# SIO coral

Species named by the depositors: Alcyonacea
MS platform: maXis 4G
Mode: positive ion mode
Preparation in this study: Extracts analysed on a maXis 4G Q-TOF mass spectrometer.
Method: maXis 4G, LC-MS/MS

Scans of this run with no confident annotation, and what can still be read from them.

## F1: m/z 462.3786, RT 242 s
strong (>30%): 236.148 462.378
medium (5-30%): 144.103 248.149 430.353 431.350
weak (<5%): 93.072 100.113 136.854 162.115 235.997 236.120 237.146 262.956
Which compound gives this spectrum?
Formula candidates: C25H52NO6+ (41% of fragment height). Precursor loses CH4O to 430.353.

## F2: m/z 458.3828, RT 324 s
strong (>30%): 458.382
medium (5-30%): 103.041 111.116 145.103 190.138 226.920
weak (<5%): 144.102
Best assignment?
Best ion formula, uncertain: C26H52NO5+.

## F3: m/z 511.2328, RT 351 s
strong (>30%): 511.232 [precursor]
medium (5-30%): 111.019 [C4H3N2O2+] 111.043 [C6H7O2+] 230.077 [C11H13NNaO3+] 395.004 414.182 [C24H29ClNO3+ loss of C3H8NNaO] 416.175 479.202
weak (<5%): 128.073 151.037 [C6H8NaO3+] 305.087 [C16H14N2NaO3+] 413.188 [C25H30ClO3+ loss of C2H7N2NaO] 415.189
Which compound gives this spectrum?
Best ion formula, uncertain: C27H37ClN2NaO4+. Confidence 0.53.
Candidates for C27H37ClN2O4 [M+Na]+, with the chance of each: 0.36 Jamaicamide B, C#CCCCC(=CCl)CCC(C)C=CCCC(=O)NCCC(=CC(=O)N1C(=O)C=CC1C)OC | 0.64 not listed

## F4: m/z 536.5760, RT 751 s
strong (>30%): 536.577 [precursor]
medium (5-30%): 282.279 [C18H36NO+] 284.295 [C18H38NO+]
weak (<5%): 256.275 270.321 281.294 283.280 285.297 286.312 340.364 354.386 534.091
What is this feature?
The ion is C36H74NO+. This scan alone may not settle the call. Confidence 0.93.
Candidates for C36H73NO [M+H]+, with the chance of each: 0.24 N-octadecyloctadecanamide, CCCCCCCCCCCCCCCCCCNC(=O)CCCCCCCCCCCCCCCCC | 0.07 16-methyl-N-(16-methylheptadecyl)heptadecanamide, CC(C)CCCCCCCCCCCCCCCNC(=O)CCCCCCCCCCCCCCC(C)C | 0.69 not listed
